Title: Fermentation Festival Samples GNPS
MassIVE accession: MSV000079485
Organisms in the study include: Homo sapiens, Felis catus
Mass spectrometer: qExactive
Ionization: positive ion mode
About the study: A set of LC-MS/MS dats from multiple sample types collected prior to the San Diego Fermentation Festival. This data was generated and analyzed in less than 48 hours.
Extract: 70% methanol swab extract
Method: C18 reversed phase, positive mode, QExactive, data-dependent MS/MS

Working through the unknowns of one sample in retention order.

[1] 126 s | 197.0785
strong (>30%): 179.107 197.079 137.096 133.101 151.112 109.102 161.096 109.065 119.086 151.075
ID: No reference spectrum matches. Formula: undetermined.

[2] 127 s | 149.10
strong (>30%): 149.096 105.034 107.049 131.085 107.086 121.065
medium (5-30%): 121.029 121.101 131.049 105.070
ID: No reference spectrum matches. Formula: undetermined.

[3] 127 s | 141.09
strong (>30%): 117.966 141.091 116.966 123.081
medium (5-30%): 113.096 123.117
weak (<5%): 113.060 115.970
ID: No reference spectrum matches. Formula: undetermined. Fragments with one fitting formula: 123.081 C8H11O+, 113.096 C7H13O+.

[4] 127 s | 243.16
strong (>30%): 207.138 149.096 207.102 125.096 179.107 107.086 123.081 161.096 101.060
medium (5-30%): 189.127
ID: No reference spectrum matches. Formula: undetermined. Fragments with one fitting formula: 125.096 C8H13O+, 123.081 C8H11O+, 107.086 C8H11+, 101.060 C5H9O2+.

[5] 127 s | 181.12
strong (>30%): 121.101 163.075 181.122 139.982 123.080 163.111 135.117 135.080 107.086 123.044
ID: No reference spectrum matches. Formula: undetermined. Fragments with one fitting formula: 123.080 C8H11O+, 107.086 C8H11+.

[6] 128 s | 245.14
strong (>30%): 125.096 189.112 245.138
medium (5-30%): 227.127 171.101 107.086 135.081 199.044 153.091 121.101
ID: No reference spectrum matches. Formula: undetermined. Fragments with one fitting formula: 125.096 C8H13O+, 107.086 C8H11+.

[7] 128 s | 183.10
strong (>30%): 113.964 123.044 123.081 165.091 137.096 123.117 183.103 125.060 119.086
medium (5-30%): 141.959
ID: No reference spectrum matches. Formula: undetermined. Fragments with one fitting formula: 137.096 C9H13O+, 125.060 C7H9O2+, 123.117 C9H15+, 123.081 C8H11O+, 123.044 C7H7O2+, 119.086 C9H11+.

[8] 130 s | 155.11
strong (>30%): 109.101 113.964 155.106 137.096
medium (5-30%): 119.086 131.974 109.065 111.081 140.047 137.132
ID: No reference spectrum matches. Formula: undetermined.

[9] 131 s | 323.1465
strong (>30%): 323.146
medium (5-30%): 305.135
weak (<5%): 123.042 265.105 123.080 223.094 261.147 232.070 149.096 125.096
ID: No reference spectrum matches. Formula: undetermined.

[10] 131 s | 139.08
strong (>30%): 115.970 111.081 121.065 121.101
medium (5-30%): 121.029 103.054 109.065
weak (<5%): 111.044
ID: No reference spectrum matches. Formula: undetermined.

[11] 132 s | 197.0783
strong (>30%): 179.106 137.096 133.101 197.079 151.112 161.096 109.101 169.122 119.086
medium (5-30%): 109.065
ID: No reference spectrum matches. Formula: undetermined.

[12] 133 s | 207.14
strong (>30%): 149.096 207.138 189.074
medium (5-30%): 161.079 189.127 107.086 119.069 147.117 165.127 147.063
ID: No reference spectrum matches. Formula: undetermined. Fragments with one fitting formula: 107.086 C8H11+.

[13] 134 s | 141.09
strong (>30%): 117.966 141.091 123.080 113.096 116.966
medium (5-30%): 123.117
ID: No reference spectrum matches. Formula: undetermined. Fragments with one fitting formula: 123.080 C8H11O+, 113.096 C7H13O+.

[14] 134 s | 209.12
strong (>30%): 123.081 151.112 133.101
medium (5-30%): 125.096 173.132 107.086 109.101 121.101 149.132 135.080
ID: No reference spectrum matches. Formula: undetermined.

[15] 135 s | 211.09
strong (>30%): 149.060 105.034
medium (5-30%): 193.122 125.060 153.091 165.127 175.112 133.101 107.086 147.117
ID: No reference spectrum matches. Formula: undetermined. Fragments with one fitting formula: 147.117 C11H15+, 133.101 C10H13+, 107.086 C8H11+.

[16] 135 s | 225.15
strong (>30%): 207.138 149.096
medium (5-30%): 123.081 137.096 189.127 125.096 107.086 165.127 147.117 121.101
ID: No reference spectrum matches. Formula: undetermined. Fragments with one fitting formula: 165.127 C11H17O+, 149.096 C10H13O+, 147.117 C11H15+, 137.096 C9H13O+, 125.096 C8H13O+, 123.081 C8H11O+, 107.086 C8H11+.

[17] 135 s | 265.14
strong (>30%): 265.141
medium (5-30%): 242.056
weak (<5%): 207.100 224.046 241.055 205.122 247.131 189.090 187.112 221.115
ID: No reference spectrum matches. Formula: undetermined.

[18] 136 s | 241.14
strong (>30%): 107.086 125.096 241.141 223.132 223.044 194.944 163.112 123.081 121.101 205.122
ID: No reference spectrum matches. Formula: undetermined.

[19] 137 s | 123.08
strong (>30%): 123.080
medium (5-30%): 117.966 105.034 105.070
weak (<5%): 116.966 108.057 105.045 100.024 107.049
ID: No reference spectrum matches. Formula: undetermined. Fragments with one fitting formula: 107.049 C7H7O+, 105.070 C8H9+.

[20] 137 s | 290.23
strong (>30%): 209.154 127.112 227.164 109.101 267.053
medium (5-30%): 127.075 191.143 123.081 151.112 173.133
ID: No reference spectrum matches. Formula: undetermined.

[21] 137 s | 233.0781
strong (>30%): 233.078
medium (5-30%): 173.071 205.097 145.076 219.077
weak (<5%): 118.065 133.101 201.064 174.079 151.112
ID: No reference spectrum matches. Formula: undetermined. Fragments with one fitting formula: 133.101 C10H13+.

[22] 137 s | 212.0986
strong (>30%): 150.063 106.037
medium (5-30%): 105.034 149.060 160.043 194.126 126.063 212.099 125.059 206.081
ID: Ion formula probably C11H15O4+. The selected precursor is its M+1 isotope peak.

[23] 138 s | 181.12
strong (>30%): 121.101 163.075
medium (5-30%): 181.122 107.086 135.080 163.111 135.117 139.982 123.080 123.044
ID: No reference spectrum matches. Formula: undetermined. Fragments with one fitting formula: 135.080 C9H11O+, 123.080 C8H11O+, 107.086 C8H11+.

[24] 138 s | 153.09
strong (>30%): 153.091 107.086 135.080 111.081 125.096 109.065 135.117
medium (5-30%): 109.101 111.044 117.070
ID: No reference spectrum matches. Formula: undetermined. Fragments with one fitting formula: 135.080 C9H11O+, 125.096 C8H13O+, 111.081 C7H11O+, 111.044 C6H7O2+, 109.101 C8H13+, 109.065 C7H9O+, 107.086 C8H11+.

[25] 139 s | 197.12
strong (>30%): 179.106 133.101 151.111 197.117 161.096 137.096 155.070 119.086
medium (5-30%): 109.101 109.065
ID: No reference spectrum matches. Formula: undetermined.

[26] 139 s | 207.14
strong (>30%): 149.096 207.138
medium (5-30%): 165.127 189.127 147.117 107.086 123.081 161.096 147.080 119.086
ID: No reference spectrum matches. Formula: undetermined. Fragments with one fitting formula: 123.081 C8H11O+, 119.086 C9H11+, 107.086 C8H11+.

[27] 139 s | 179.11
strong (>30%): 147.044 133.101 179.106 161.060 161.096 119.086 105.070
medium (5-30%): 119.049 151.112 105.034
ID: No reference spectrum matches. Formula: undetermined.

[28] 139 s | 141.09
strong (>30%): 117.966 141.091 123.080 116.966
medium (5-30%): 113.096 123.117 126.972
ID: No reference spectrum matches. Formula: undetermined. Fragments with one fitting formula: 123.080 C8H11O+, 113.096 C7H13O+.

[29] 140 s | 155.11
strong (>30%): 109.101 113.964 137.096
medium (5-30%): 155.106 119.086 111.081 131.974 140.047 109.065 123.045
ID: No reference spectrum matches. Formula: undetermined.

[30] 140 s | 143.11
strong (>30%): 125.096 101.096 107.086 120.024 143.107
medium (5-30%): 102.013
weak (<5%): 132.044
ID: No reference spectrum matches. Formula: undetermined.
